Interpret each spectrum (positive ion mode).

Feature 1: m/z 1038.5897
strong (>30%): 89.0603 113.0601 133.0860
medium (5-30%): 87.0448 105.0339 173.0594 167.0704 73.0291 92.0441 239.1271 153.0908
By mass alone: 89.0603 C4H9O2+, 87.0448 C4H7O2+, 73.0291 C3H5O2+. Often a marker: 89.0603 (polyethylene glycol unit); isomers are possible. No confident formula. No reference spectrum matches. RT 784 s.

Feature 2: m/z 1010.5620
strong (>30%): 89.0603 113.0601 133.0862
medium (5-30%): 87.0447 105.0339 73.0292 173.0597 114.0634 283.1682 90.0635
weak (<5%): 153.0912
By mass alone: 89.0603 C4H9O2+, 87.0447 C4H7O2+, 73.0292 C3H5O2+. Often a marker: 89.0603 (polyethylene glycol unit); isomers are possible. No confident formula. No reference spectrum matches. RT 784 s.

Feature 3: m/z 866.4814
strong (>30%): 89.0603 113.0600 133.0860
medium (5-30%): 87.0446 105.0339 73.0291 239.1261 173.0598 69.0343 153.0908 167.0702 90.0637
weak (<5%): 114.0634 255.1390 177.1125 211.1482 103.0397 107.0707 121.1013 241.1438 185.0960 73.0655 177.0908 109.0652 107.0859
By mass alone: 89.0603 C4H9O2+, 87.0446 C4H7O2+, 73.0291 C3H5O2+. Often a marker: 89.0603 (polyethylene glycol unit); isomers are possible. No confident formula. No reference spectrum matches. RT 784 s.

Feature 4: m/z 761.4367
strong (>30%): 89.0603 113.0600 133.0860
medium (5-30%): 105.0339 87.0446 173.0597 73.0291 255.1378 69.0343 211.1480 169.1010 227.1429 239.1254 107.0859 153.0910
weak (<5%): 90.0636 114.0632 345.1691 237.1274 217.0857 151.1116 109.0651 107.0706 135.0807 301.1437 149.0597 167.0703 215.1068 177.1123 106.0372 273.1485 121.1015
By mass alone: 89.0603 C4H9O2+, 87.0446 C4H7O2+, 73.0291 C3H5O2+. Often a marker: 89.0603 (polyethylene glycol unit); isomers are possible. No confident formula. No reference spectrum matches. RT 785 s.

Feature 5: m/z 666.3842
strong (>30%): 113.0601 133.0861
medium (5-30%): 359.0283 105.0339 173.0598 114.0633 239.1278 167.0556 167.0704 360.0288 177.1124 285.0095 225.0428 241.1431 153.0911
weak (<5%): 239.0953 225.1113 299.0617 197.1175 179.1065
Best ion formula, uncertain: C35H56NO11+. RT 785 s.
Annotated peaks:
- 241.1431: C13H21O4+
- 239.1278: C13H19O4+
- 177.1124: C8H17O4+
- 167.0704: C9H11O3+
- 167.0556: C5H11O6+
- 153.0911: C9H13O2+
- 113.0601: C6H9O2+
- 105.0339: C7H5O+

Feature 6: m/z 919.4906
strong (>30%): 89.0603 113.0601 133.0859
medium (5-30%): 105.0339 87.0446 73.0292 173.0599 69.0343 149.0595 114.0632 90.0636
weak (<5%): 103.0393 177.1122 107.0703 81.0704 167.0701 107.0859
By mass alone: 89.0603 C4H9O2+, 87.0446 C4H7O2+, 73.0292 C3H5O2+. Often a marker: 89.0603 (polyethylene glycol unit); isomers are possible. No confident formula. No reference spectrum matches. RT 785 s.

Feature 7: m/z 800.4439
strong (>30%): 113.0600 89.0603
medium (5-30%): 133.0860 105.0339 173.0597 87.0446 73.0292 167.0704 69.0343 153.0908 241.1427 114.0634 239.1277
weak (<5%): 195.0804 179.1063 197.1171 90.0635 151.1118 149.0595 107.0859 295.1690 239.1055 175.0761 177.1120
By mass alone: 89.0603 C4H9O2+, 87.0446 C4H7O2+, 73.0292 C3H5O2+. Often a marker: 89.0603 (polyethylene glycol unit); isomers are possible. No confident formula. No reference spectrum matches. RT 785 s.

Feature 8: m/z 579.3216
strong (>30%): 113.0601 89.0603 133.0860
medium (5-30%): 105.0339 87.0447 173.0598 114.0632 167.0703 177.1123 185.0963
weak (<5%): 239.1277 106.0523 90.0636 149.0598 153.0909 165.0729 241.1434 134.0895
By mass alone: 89.0603 C4H9O2+, 87.0447 C4H7O2+. Often a marker: 89.0603 (polyethylene glycol unit); isomers are possible. No confident formula. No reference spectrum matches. RT 786 s.

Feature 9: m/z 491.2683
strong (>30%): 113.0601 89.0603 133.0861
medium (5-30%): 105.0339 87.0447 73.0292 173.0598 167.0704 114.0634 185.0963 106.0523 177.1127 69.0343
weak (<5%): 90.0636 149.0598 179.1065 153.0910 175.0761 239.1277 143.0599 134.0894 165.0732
By mass alone: 89.0603 C4H9O2+, 87.0447 C4H7O2+, 73.0292 C3H5O2+. Often a marker: 89.0603 (polyethylene glycol unit); isomers are possible. No confident formula. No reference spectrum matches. RT 787 s.

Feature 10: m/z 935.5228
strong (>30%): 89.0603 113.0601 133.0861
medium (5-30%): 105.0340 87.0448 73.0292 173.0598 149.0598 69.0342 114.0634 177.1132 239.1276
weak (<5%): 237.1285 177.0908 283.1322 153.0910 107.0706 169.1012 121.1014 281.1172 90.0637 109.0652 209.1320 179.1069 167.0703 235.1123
By mass alone: 89.0603 C4H9O2+, 87.0448 C4H7O2+, 73.0292 C3H5O2+. Often a marker: 89.0603 (polyethylene glycol unit); isomers are possible. No confident formula. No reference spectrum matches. RT 787 s.

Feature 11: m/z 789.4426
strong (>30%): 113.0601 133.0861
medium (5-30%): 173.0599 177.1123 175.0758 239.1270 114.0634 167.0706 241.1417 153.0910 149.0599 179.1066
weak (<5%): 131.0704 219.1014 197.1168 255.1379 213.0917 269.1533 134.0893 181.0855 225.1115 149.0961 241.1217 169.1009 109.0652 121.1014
Best ion formula, uncertain: C43H65O13+. RT 788 s.
Structure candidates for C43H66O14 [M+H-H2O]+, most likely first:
- Acetyldigitoxin, CC(=O)OC1CC(OC2C(O)CC(OC3C(O)CC(OC4CCC5(C)C(CCC6C5CCC5(C)C(C7=CC(=O)OC7)CCC65O)C4)OC3C)OC2C)OC(C)C1O (0.23)
- not listed (0.77)
Annotated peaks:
- 239.1270: C13H19O4+
- 179.1066: C11H15O2+
- 177.1123: C8H17O4+
- 175.0758: C11H11O2+
- 167.0706: C9H11O3+
- 153.0910: C9H13O2+
- 149.0599: C9H9O2+
- 131.0704: C6H11O3+
- 113.0601: C6H9O2+

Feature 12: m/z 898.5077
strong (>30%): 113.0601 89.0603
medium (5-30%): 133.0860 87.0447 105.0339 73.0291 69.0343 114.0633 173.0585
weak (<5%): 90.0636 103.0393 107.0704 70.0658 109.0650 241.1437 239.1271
By mass alone: 89.0603 C4H9O2+, 87.0447 C4H7O2+, 73.0291 C3H5O2+. Often a marker: 89.0603 (polyethylene glycol unit); isomers are possible. No confident formula. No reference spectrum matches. RT 788 s.

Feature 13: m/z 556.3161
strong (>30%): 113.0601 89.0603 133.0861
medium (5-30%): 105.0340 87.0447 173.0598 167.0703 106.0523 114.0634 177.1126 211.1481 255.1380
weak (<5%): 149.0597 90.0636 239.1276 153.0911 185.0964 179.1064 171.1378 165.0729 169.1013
Best ion formula, uncertain: C23H42N9O7+. The call may need more than this one scan. RT 789 s.
Annotated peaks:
- 211.1481: C16H19+
- 167.0703: C9H11O3+
- 149.0597: C9H9O2+
- 113.0601: C6H9O2+
- 105.0340: C7H5O+
- 89.0603: C4H9O2+
- 87.0447: C4H7O2+

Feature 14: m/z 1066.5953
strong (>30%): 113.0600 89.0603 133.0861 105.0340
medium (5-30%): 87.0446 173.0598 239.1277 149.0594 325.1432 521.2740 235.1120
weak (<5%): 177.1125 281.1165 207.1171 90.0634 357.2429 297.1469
By mass alone: 89.0603 C4H9O2+, 87.0446 C4H7O2+. Often a marker: 89.0603 (polyethylene glycol unit); isomers are possible. No confident formula. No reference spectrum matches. RT 789 s.

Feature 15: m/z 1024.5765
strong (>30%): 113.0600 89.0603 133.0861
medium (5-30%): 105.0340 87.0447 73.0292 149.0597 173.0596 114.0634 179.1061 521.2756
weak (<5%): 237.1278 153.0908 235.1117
By mass alone: 89.0603 C4H9O2+, 87.0447 C4H7O2+, 73.0292 C3H5O2+. Often a marker: 89.0603 (polyethylene glycol unit); isomers are possible. No confident formula. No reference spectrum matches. RT 790 s.

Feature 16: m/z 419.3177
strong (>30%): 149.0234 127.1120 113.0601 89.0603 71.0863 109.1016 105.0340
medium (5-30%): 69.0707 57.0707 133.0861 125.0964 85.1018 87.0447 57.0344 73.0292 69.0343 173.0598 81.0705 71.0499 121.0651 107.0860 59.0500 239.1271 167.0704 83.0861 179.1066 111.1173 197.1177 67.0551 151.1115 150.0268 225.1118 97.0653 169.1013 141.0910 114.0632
By mass alone: 111.1173 C8H15+, 89.0603 C4H9O2+, 87.0447 C4H7O2+, 85.1018 C6H13+, 83.0861 C6H11+, 81.0705 C6H9+, 73.0292 C3H5O2+, 71.0863 C5H11+, 69.0707 C5H9+, 67.0551 C5H7+, 59.0500 C3H7O+, 57.0707 C4H9+, 57.0344 C3H5O+. Often a marker: 89.0603 (polyethylene glycol unit); isomers are possible. No confident formula. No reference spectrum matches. RT 790 s.

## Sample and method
Source: Theonella swinhoei
Mass spectrometer: Q Exactive
Strain: yellow chemotype
Data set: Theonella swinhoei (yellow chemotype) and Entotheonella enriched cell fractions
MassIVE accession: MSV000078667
